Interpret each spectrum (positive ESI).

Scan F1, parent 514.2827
m/z 70.0654 | rel_int 16 | ion C4H8N+
m/z 86.0965 | rel_int 17 | ion C5H12N+
m/z 126.0221 | rel_int 100 | ion C2H8NO3S+
m/z 133.1015 | rel_int 10 | ion C10H13+
m/z 159.1167 | rel_int 10 | ion C12H15+
m/z 199.1483 | rel_int 10 | ion C15H19+
m/z 208.0640 | rel_int 27 | ion C7H14NO4S+
m/z 209.1326 | rel_int 9 | ion C16H17+
m/z 211.1485 | rel_int 12 | ion C16H19+
m/z 225.1638 | rel_int 11 | ion C17H21+
m/z 227.1431 | rel_int 14 | ion C16H19O+
m/z 229.1584 | rel_int 14 | ion C16H21O+
m/z 235.1480 | rel_int 9 | ion C18H19+
m/z 243.1743 | rel_int 13 | ion C17H23O+
m/z 317.2259 | rel_int 17 | ion C24H29+
m/z 335.2365 | rel_int 57 | ion C24H31O+
m/z 336.2401 | rel_int 17
m/z 353.2475 | rel_int 39 | ion C24H33O2+
m/z 354.2504 | rel_int 12
m/z 460.2507 | rel_int 19 | ion C26H38NO4S+ loss of 3 H2O
m/z 478.2625 | rel_int 46 | ion C26H40NO5S+ loss of 2 H2O
m/z 479.2661 | rel_int 16
Interpretation: [M+H]+ of C26H43NO7S; best candidate, uncertain: 7-oxo-taurodeoxycholate, CC(CCC(=O)NCCS(=O)(=O)O)C1CCC2C3C(=O)CC4CC(O)CCC4(C)C3CC(O)C12C. Likely class: Steroids and steroid derivatives. (p = 0.66). tR 3.0 min.
Structure candidates for C26H43NO7S [M+H]+, most likely first: 7-oxo-taurodeoxycholate, CC(CCC(=O)NCCS(=O)(=O)O)C1CCC2C3C(=O)CC4CC(O)CCC4(C)C3CC(O)C12C 0.66; something else 0.34

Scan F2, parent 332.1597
m/z 81.0700 | rel_int 3 | ion C6H9+
m/z 95.0856 | rel_int 4 | ion C7H11+
m/z 107.0856 | rel_int 5 | ion C8H11+
m/z 109.1012 | rel_int 3 | ion C8H13+
m/z 121.1013 | rel_int 3 | ion C9H13+
m/z 131.0856 | rel_int 2 | ion C10H11+
m/z 133.1013 | rel_int 3 | ion C10H13+
m/z 145.1012 | rel_int 3 | ion C11H13+
m/z 147.0807 | rel_int 3 | ion C10H11O+
m/z 149.0962 | rel_int 3 | ion C10H13O+
m/z 231.1375 | rel_int 3 | ion C15H19O2+
m/z 251.1793 | rel_int 4
m/z 255.1127 | rel_int 4 | ion C15H15N2O2+ loss of C2H7NO2
m/z 259.1324 | rel_int 8 | ion C16H19O3+ loss of CH3N3O
m/z 269.1893 | rel_int 6
m/z 287.1992 | rel_int 4
m/z 288.1708 | rel_int 3 | ion C16H22N3O2+ loss of CO2
m/z 297.1844 | rel_int 3
m/z 314.1488 | rel_int 10 | ion C17H20N3O3+ loss of H2O
m/z 315.1580 | rel_int 3
m/z 315.2003 | rel_int 6
m/z 332.1599 | rel_int 100 | ion C17H22N3O4+ precursor
Interpretation: C17H22N3O4+; most likely C17H21N3O4 as [M+H]+. No structure assigned. A better scan would help confirm this. (p = 0.77). tR 3.0 min.
Structure candidates for C17H18N2O4 [M+NH4]+, most likely first: DMCM, CCc1c(C(=O)OC)ncc2[nH]c3cc(OC)c(OC)cc3c12 0.15; something else 0.85

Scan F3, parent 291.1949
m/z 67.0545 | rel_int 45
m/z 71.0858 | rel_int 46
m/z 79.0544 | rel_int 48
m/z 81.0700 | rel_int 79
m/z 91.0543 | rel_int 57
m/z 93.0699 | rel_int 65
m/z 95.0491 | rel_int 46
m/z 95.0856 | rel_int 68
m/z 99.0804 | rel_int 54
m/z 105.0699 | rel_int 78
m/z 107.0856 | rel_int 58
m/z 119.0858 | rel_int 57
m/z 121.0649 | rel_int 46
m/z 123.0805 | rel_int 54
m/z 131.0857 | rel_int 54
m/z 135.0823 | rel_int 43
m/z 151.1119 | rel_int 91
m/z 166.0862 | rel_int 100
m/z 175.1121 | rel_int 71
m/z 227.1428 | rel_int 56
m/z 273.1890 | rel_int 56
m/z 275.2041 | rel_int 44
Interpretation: By mass alone: 131.0857 C10H11+, 119.0858 C9H11+, 107.0856 C8H11+, 105.0699 C8H9+, 95.0856 C7H11+, 93.0699 C7H9+, 91.0543 C7H7+, 81.0700 C6H9+, 79.0544 C6H7+, 71.0858 C5H11+, 67.0545 C5H7+. tR 3.0 min.

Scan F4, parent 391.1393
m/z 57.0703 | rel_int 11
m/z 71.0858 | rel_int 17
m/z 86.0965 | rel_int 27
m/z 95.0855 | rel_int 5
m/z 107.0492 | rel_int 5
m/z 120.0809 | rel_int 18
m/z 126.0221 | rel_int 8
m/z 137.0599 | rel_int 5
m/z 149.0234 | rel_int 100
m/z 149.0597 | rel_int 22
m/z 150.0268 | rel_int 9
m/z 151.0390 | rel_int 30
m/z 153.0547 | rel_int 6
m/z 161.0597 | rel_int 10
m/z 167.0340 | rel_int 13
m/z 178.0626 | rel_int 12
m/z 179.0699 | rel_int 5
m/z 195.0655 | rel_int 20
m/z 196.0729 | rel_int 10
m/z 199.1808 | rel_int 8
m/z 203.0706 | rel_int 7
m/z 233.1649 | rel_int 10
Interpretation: By mass alone: 120.0809 C8H10N+, 86.0965 C5H12N+, 71.0858 C5H11+, 57.0703 C4H9+. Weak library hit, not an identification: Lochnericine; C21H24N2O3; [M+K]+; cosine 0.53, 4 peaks. tR 3.0 min.

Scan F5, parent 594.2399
m/z 126.0220 | rel_int 100 | ion C2H8NO3S+
m/z 157.1011 | rel_int 7 | ion C12H13+
m/z 183.1169 | rel_int 7 | ion C14H15+
m/z 197.1328 | rel_int 7 | ion C15H17+
m/z 199.1483 | rel_int 11 | ion C15H19+
m/z 208.0638 | rel_int 48 | ion C7H14NO4S+
m/z 209.1325 | rel_int 12 | ion C16H17+
m/z 211.1481 | rel_int 8 | ion C16H19+
m/z 225.1636 | rel_int 9 | ion C17H21+
m/z 227.1429 | rel_int 20 | ion C16H19O+
m/z 229.1585 | rel_int 8 | ion C16H21O+
m/z 235.1477 | rel_int 17 | ion C18H19+
m/z 253.1582 | rel_int 14 | ion C18H21O+
m/z 317.2257 | rel_int 24 | ion C24H29+
m/z 318.2291 | rel_int 6
m/z 335.2362 | rel_int 94 | ion C24H31O+
m/z 336.2395 | rel_int 27
m/z 353.2473 | rel_int 22 | ion C24H33O2+
m/z 460.2515 | rel_int 41
m/z 461.2550 | rel_int 14
m/z 478.2622 | rel_int 68
m/z 479.2654 | rel_int 23
Interpretation: C26H44NO10S2+; most likely C26H43NO10S2 as [M+H]+. No structure assigned. Likely class: Steroids and steroid derivatives. (p = 0.75). tR 3.1 min.

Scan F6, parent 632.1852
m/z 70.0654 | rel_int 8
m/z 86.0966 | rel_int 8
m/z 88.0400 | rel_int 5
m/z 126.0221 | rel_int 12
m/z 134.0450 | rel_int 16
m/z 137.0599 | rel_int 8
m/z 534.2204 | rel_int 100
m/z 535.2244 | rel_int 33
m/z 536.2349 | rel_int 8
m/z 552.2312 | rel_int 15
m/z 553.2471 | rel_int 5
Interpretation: Precursor loses SO3 to 552.2312. By mass alone: 86.0966 C5H12N+, 70.0654 C4H8N+. tR 3.1 min.

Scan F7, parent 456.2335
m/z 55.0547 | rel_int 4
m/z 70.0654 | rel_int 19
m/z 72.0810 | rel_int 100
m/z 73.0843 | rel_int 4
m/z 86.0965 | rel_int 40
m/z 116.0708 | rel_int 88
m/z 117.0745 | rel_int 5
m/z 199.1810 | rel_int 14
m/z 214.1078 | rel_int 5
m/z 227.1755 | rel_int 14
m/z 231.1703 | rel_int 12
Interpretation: By mass alone: 116.0708 C5H10NO2+, 86.0965 C5H12N+, 72.0810 C4H10N+, 70.0654 C4H8N+. Ranked ion formulas (unconfirmed): C21H34N3O8+ 0.14. tR 3.1 min.

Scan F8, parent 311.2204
m/z 67.0545 | rel_int 31 | ion C5H7+
m/z 69.0701 | rel_int 36 | ion C5H9+
m/z 71.0858 | rel_int 29 | ion C5H11+
m/z 81.0699 | rel_int 66 | ion C6H9+
m/z 83.0856 | rel_int 30 | ion C6H11+
m/z 93.0699 | rel_int 38 | ion C7H9+
m/z 95.0855 | rel_int 45 | ion C7H11+
m/z 99.0805 | rel_int 33 | ion C6H11O+
m/z 105.0699 | rel_int 29 | ion C8H9+
m/z 107.0855 | rel_int 50 | ion C8H11+
m/z 109.1014 | rel_int 31 | ion C8H13+
m/z 119.0857 | rel_int 38 | ion C9H11+
m/z 121.1014 | rel_int 31 | ion C9H13+
m/z 133.1015 | rel_int 38 | ion C10H13+
m/z 145.1016 | rel_int 30 | ion C11H13+
m/z 147.0807 | rel_int 65 | ion C10H11O+
m/z 159.1167 | rel_int 35 | ion C12H15+
m/z 209.1334 | rel_int 31 | ion C16H17+
m/z 211.1121 | rel_int 29
m/z 267.1740 | rel_int 100
m/z 275.2005 | rel_int 43 | ion C18H27O2+ loss of 2 H2O
m/z 293.2146 | rel_int 30
Interpretation: Ion formula C18H31O4+; adduct and structure open. (p = 0.99). tR 3.1 min.

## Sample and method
Sample origin: Mus musculus
Instrument: Q-Exactive
Preparation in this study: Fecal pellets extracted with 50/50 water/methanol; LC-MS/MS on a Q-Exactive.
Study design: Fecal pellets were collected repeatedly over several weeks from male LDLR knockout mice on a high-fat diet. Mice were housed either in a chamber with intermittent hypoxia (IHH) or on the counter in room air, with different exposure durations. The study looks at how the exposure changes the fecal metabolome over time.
Genotype: LDLR knockout
Material: feces
Setting: On counter
Cage: 3
Latitude and longitude as deposited: 32.84 N, 117.26 W
Treatment: room air control
Dose: 8 weeks
Medium: high-fat diet
Extract: 50/50 water/methanol
Time: collection 11
Title: Mouse Fecal Metabolites
Keywords: Mouse, Fecal, Feces
